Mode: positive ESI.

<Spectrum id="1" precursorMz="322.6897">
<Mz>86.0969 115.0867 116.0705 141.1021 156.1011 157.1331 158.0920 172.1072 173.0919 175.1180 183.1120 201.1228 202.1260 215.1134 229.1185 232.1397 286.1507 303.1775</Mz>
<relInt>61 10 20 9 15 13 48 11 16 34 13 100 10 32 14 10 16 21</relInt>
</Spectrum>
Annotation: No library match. No confident formula. By mass alone: 116.0705 C5H10NO2+, 115.0867 C5H11N2O+, 86.0969 C5H12N+. Often a marker: 86.0969 (leucine or isoleucine immonium); isomers are possible. Retention 2.6 min.

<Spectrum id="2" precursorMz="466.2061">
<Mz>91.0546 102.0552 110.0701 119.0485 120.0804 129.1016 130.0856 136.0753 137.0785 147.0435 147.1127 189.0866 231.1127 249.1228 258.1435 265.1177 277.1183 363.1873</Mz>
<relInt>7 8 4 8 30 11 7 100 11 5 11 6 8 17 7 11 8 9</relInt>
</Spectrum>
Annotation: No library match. No confident formula. By mass alone: 102.0552 C4H8NO2+, 91.0546 C7H7+. Retention 2.6 min.

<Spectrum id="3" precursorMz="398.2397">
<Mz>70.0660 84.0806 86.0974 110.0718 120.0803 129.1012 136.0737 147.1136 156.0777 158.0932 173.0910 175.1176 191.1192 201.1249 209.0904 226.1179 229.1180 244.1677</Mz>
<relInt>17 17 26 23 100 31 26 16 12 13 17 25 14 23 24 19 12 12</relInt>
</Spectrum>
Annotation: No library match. No confident formula. By mass alone: 173.0910 C7H13N2O3+, 84.0806 C5H10N+. Often a marker: 84.0806 (lysine or pipecolate immonium); isomers are possible. Retention 2.7 min.

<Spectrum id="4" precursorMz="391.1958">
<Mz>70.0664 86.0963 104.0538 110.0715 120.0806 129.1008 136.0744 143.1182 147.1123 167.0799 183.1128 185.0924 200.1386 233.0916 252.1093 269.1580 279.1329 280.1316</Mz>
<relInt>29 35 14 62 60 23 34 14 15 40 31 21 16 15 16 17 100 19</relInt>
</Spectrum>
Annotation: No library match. No confident formula. By mass alone: 143.1182 C7H15N2O+, 86.0963 C5H12N+. Often a marker: 86.0963 (leucine or isoleucine immonium); isomers are possible. Retention 2.7 min.

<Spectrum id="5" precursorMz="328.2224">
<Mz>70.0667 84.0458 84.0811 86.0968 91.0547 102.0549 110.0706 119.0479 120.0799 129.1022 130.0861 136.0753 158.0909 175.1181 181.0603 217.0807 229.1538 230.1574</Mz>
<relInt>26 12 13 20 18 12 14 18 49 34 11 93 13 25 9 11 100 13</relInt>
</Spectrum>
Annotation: Likely formula C16H29N3O4 ([M+H]+, ion C16H30N3O4+). Retention 2.7 min.
Ranked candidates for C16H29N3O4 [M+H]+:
Diprotin B, CC(C)CC(NC(=O)C1CCCN1C(=O)C(N)C(C)C)C(=O)O, p=15%
CCC(C)C(NC(=O)C1CCCN1C(=O)C(N)C(C)C)C(=O)O, p=11%
none of these, p=74%
Peaks:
84.0811 = C5H10N+
86.0968 = C5H12N+
91.0547 = C7H7+
102.0549 = C4H8NO2+
110.0706 = C5H8N3+
130.0861 = C6H12NO2+
136.0753 = C8H10NO+
229.1538 = C11H21N2O3+

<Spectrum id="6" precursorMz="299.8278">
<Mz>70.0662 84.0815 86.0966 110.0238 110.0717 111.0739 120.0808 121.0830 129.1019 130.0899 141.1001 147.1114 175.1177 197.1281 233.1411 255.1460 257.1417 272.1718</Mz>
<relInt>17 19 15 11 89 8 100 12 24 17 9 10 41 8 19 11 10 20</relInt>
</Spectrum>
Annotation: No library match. No confident formula. By mass alone: 86.0966 C5H12N+. Retention 2.7 min.

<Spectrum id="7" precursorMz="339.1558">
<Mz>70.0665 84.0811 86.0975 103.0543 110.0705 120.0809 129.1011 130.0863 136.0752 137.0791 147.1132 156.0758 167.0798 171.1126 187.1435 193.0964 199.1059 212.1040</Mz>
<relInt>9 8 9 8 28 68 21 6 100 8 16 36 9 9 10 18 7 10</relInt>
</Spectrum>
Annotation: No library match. No confident formula. Mass differences fit C6H10O4 to 193.0964, C8H13NO5 to 136.0752. By mass alone: 171.1126 C8H15N2O2+, 156.0758 C6H10N3O2+, 130.0863 C6H12NO2+, 110.0705 C5H8N3+, 103.0543 C8H7+, 84.0811 C5H10N+. Often a marker: 110.0705 (histidine immonium); isomers are possible. Retention 2.6 min.

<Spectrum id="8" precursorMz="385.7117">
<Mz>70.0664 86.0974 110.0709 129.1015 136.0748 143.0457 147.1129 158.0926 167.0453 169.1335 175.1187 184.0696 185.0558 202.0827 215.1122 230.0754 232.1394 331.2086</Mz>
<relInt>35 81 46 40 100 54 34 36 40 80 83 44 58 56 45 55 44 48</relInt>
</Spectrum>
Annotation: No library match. No confident formula. By mass alone: 169.1335 C9H17N2O+, 110.0709 C5H8N3+. Often a marker: 110.0709 (histidine immonium); isomers are possible. Retention 2.6 min.

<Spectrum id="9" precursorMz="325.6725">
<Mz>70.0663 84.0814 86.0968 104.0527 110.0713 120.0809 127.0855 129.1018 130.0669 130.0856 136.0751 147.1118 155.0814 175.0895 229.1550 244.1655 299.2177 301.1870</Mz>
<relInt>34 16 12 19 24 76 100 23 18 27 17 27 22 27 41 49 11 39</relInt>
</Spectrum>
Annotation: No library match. No confident formula. By mass alone: 86.0968 C5H12N+, 84.0814 C5H10N+. Often a marker: 84.0814 (lysine or pipecolate immonium); isomers are possible. Retention 2.7 min.

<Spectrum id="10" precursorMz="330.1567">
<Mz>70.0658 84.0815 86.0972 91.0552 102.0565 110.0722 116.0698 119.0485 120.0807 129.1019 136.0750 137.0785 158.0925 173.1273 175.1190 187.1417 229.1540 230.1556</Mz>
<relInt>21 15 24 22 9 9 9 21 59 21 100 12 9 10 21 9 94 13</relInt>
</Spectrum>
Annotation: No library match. No confident formula. By mass alone: 116.0698 C5H10NO2+, 70.0658 C4H8N+. Often a marker: 70.0658 (proline immonium); isomers are possible. Retention 2.7 min.

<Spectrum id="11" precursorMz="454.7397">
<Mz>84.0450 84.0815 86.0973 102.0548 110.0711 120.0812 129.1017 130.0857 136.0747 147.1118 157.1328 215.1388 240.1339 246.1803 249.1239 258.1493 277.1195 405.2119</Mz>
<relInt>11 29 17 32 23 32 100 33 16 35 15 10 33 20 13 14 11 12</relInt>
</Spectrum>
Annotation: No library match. No confident formula. By mass alone: 102.0548 C4H8NO2+, 84.0450 C4H6NO+. Retention 2.7 min.

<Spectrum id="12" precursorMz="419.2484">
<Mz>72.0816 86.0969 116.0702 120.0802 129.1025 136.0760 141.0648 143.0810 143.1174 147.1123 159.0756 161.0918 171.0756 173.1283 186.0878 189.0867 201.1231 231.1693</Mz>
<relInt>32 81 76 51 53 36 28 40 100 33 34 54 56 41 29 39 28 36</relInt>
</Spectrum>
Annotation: Likely formula C18H34N4O7 ([M+H]+, ion C18H35N4O7+). Retention 2.6 min.
Ranked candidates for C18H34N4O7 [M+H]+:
CC(C)CC(NC(=O)C(NC(=O)C(NC(=O)C(N)CO)C(C)O)C(C)C)C(=O)O, p=17%
CCC(C)C(NC(=O)C(NC(=O)C(NC(=O)C(N)CO)C(C)O)C(C)C)C(=O)O (in silico), p=5%
none of these, p=78%
Peaks:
72.0816 = C4H10N+
86.0969 = C5H12N+
116.0702 = C5H10NO2+
136.0760 = C8H10NO+
141.0648 = C6H9N2O2+
143.0810 = C6H11N2O2+
143.1174 = C7H15N2O+
159.0756 = C6H11N2O3+
161.0918 = C6H13N2O3+
171.0756 = C7H11N2O3+
173.1283 = C8H17N2O2+
186.0878 = C7H12N3O3+
189.0867 = C7H13N2O4+
201.1231 = C9H17N2O3+
231.1693 = C11H23N2O3+

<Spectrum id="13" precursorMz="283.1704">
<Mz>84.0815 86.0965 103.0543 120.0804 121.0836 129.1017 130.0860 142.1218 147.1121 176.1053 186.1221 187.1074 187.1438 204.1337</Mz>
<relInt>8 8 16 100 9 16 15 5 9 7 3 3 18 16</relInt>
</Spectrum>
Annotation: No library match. No confident formula. By mass alone: 103.0543 C8H7+, 86.0965 C5H12N+. Retention 2.7 min.

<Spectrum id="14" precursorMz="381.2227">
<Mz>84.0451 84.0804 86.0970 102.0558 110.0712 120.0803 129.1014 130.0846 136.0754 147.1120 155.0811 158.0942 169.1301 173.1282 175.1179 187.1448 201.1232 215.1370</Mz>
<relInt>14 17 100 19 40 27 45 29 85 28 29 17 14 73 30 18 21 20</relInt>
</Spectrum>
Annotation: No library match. No confident formula. By mass alone: 173.1282 C8H17N2O2+, 136.0754 C8H10NO+, 86.0970 C5H12N+, 84.0804 C5H10N+, 84.0451 C4H6NO+. Often a marker: 136.0754 (tyrosine immonium), 84.0804 (lysine or pipecolate immonium); isomers are possible. Retention 2.6 min.

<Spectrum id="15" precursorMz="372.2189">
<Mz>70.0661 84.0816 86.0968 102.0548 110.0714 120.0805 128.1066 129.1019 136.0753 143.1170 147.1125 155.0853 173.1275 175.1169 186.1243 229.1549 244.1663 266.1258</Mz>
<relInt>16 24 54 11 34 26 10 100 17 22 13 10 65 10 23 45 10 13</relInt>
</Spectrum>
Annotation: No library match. No confident formula. By mass alone: 155.0853 C12H11+, 102.0548 C4H8NO2+, 86.0968 C5H12N+. Often a marker: 86.0968 (leucine or isoleucine immonium); isomers are possible. Retention 2.7 min.

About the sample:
Sample origin: Mus musculus
Acquired on: impact
Method: C18 RP-UHPLC, Bruker Maxis Impact, positive mode LC-MS/MS
